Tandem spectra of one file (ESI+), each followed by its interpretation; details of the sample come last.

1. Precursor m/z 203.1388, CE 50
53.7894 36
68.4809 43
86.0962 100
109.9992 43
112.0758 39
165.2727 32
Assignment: The ion is C9H19N2O3+. It comes off at 19.7 min.

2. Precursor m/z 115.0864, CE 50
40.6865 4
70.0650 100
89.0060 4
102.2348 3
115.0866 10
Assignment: Likely formula C5H10N2O ([M+H]+, ion C5H11N2O+). Class: Carboxylic acids and derivatives. This scan alone may not settle the call. Confidence 0.78. It comes off at 19.7 min.
Assigned peaks: 115.0866 C5H11N2O+ (precursor); 70.0650 C4H8N+
Chance of each structure for C5H10N2O [M+H]+: prolinamide, NC(=O)C1CCCN1 0.29; 3-aminopiperidin-2-one, NC1CCCNC1=O 0.03; something else 0.68

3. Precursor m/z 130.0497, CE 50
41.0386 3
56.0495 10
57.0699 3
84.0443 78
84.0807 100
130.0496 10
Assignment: The ion is C5H8NO3+. Possibly formed in the source. Some main peaks are unassigned, so the spectrum may be mixed. It comes off at 19.8 min.

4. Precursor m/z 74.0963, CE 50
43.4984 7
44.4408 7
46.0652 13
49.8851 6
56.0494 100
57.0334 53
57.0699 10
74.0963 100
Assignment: Likely formula C4H11N ([M+H]+, ion C4H12N+). The spectrum may be mixed. It comes off at 19.8 min.

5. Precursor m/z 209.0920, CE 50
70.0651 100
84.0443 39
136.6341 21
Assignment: The ion is C10H13N2O3+. This scan alone may not settle the call. Confidence 0.97. It comes off at 19.8 min.
Assigned peaks: 84.0443 C4H6NO+; 70.0651 C4H8N+

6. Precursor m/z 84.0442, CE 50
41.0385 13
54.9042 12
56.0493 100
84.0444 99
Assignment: Likely formula C4H5NO ([M+H]+, ion C4H6NO+). Confidence 0.85. The spectrum may be mixed. It comes off at 19.8 min.
Assigned peaks: 84.0444 C4H6NO+ (precursor); 56.0493 C3H6N+; 41.0385 C3H5+

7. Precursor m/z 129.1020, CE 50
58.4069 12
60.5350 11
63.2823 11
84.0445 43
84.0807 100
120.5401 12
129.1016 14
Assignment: Likely formula C6H12N2O ([M+H]+, ion C6H13N2O+). Confidence 0.70. It comes off at 19.8 min.
Assigned peaks: 129.1016 C6H13N2O+ (precursor); 84.0807 C5H10N+; 84.0445 C4H6NO+

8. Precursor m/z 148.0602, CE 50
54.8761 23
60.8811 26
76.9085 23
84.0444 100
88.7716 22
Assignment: Likely formula C5H9NO4 ([M+H]+, ion C5H10NO4+). This scan alone may not settle the call. Confidence 0.78. The spectrum may be mixed. It comes off at 19.8 min.
Assigned peaks: 84.0444 C4H6NO+
Chance of each structure for C5H9NO4 [M+H]+: glutamic acid, NC(CCC(=O)O)C(=O)O 0.39; 4-Hydroxyglutamate semialdehyde, NC(CC(O)C=O)C(=O)O 0.08; something else 0.53

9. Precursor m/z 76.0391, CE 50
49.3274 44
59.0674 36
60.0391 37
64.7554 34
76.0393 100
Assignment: The ion is C2H6NO2+. This scan alone may not settle the call. Some main peaks are unassigned, so the spectrum may be mixed. It comes off at 19.8 min.

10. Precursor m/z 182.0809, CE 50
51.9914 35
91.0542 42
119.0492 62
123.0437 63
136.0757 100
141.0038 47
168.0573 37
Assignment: Likely Tyrosine, NC(Cc1ccc(O)cc1)C(=O)O (C9H11NO3, [M+H]+). Class: Carboxylic acids and derivatives. Confidence 0.87. It comes off at 19.8 min.
Assigned peaks: 136.0757 C8H10NO+ tyrosine immonium; 123.0437 C7H7O2+; 119.0492 C8H7O+; 91.0542 C7H7+ benzyl/tropylium
Chance of each structure for C9H11NO3 [M+H]+: Tyrosine, NC(Cc1ccc(O)cc1)C(=O)O 0.87; something else 0.13

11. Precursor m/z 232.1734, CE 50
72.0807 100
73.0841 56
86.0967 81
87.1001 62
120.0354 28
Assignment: [M+H]+ of C11H22N2O3; a weak lead is ValylIsoleucine, CCC(C)C(NC(=O)C(N)C(C)C)C(=O)O or something close to it. Class: Carboxylic acids and derivatives. The selected precursor is its M+1 isotope peak. Confidence 0.51. It comes off at 19.8 min.

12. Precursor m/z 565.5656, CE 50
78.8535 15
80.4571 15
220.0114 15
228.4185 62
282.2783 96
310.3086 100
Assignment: The ion is C36H73N2O2+. This scan alone may not settle the call. It comes off at 19.8 min.

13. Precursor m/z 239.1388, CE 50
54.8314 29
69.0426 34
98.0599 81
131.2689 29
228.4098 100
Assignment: The ion is C12H19N2O3+. This scan alone may not settle the call. Some main peaks are unassigned, so the spectrum may be mixed. It comes off at 19.8 min.

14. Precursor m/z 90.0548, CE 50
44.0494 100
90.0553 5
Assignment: Tentatively Alanine, CC(N)C(=O)O (C3H7NO2, [M+H]+). Class: Carboxylic acids and derivatives. This scan alone may not settle the call. Confidence 0.53. It comes off at 19.8 min.
Assigned peaks: 90.0553 C3H8NO2+ (precursor); 44.0494 C2H6N+
Chance of each structure for C3H7NO2 [M+H]+: Alanine, CC(N)C(=O)O 0.53; Sarcosine, CNCC(=O)O 0.13; something else 0.34

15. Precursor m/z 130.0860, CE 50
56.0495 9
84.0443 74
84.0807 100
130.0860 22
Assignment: Tentatively Pipecolic acid, O=C(O)C1CCCCN1 (C6H11NO2, [M+H]+). Class: Carboxylic acids and derivatives. Confidence 0.70. The spectrum may be mixed. It comes off at 19.8 min.
Assigned peaks: 130.0860 C6H12NO2+ (precursor); 84.0807 C5H10N+; 84.0443 C4H6NO+; 56.0495 C3H6N+
Chance of each structure for C6H11NO2 [M+H]+: Pipecolic acid, O=C(O)C1CCCCN1 0.70; something else 0.30

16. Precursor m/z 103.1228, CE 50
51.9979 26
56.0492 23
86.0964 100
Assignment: Likely formula C5H14N2 ([M+H]+, ion C5H15N2+). Class: Organonitrogen compounds. Confidence 0.85. It comes off at 19.8 min.
Assigned peaks: 86.0964 C5H12N+; 56.0492 C3H6N+
Chance of each structure for C5H14N2 [M+H]+: Cadaverine, NCCCCCN 0.34; N-Isopropylethylenediamine, CC(C)NCCN 0.06; Dimethylaminopropylamine, CN(C)CCCN 0.05; something else 0.55

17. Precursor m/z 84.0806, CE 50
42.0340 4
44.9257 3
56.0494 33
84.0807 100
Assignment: Likely formula C5H9N ([M+H]+, ion C5H10N+). Confidence 0.83. It comes off at 19.8 min.
Assigned peaks: 84.0807 C5H10N+ (precursor); 56.0494 C3H6N+; 42.0340 C2H4N+
Chance of each structure for C5H9N [M+H]+: 2-Methylbutyronitrile, CCC(C)C#N 0.17; something else 0.83

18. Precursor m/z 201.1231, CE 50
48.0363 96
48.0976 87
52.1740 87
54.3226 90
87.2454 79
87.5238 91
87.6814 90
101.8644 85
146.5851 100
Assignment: Best ion formula, uncertain: C9H17N2O3+. This scan alone may not settle the call. Some main peaks are unassigned, so the spectrum may be mixed. It comes off at 19.8 min.

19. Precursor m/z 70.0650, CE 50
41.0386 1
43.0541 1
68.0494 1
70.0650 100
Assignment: The ion is C4H8N+. Confidence 0.99. It comes off at 19.8 min.
Assigned peaks: 70.0650 C4H8N+ (precursor); 43.0541 C3H7+; 41.0386 C3H5+

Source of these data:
Source: Escherichia coli
MS platform: Thermo Orbitrap Exploris 240
Treatment: untreated growth control
Time: 2 h
Material: culture supernatant
Strain: clinical isolate
Dataset: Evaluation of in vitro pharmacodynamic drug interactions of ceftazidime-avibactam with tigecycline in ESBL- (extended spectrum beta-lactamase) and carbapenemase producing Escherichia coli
